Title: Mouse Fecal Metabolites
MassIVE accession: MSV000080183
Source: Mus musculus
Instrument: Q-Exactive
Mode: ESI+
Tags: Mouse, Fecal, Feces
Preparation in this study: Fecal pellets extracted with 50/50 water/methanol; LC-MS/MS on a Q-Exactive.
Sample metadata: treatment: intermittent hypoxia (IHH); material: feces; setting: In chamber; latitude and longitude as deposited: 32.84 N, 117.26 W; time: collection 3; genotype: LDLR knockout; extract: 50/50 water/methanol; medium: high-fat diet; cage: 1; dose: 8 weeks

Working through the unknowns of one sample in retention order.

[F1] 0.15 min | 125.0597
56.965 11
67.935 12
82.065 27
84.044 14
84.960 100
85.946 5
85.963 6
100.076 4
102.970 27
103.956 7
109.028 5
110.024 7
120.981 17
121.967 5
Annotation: By mass alone: 84.044 C4H6NO+.

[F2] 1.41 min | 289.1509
70.065 68 C4H8N+
72.081 52 C4H10N+
74.060 30 C3H8NO+
84.081 29 C5H10N+
85.029 22 C4H5O2+
86.097 100 C5H12N+
110.072 22
120.081 67 C8H10N+
129.104 24
131.083 26
132.104 25
143.120 24
159.077 51 C6H11N2O3+
165.018 38
Annotation: Ion C14H22N2NaO3+, likely [M+Na]+ of C14H22N2O3; structure open. Another ion of the same compound would help confirm this.

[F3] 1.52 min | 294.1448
70.065 11 C4H8N+
72.081 11 C4H10N+
84.044 11 C4H6NO+
86.097 100 C5H12N+
101.071 16 C4H9N2O+
120.081 94 C8H10N+
121.084 7
129.066 12 C5H9N2O2+
136.076 66 C8H10NO+
166.086 74 C9H12NO2+
167.090 7
177.102 12 C10H13N2O+
182.081 10 C9H12NO3+
223.108 15 C11H15N2O3+
Annotation: Tentatively Ala-Gly-Phe, CC(N)C(=O)NCC(=O)NC(Cc1ccccc1)C(=O)O or a related isomer (C14H19N3O4, [M+H]+).
Candidates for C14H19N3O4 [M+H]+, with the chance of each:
  Ala-Gly-Phe, CC(N)C(=O)NCC(=O)NC(Cc1ccccc1)C(=O)O 36%
  something else 64%

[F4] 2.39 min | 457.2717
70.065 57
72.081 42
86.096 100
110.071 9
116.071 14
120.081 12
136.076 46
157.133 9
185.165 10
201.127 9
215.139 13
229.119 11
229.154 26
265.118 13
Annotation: By mass alone: 120.081 C8H10N+, 116.071 C5H10NO2+, 86.096 C5H12N+, 72.081 C4H10N+, 70.065 C4H8N+. Ranked ion formulas (unconfirmed): C26H37N2O5+ (score 0.12, explains 96%); C23H41N2O5S+ (score 0.09, explains 93%).

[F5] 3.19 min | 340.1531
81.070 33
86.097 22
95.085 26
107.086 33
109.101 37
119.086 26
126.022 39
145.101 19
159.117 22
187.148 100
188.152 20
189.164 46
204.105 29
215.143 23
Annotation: By mass alone: 159.117 C12H15+, 145.101 C11H13+, 119.086 C9H11+, 109.101 C8H13+, 107.086 C8H11+, 95.085 C7H11+, 86.097 C5H12N+, 81.070 C6H9+.
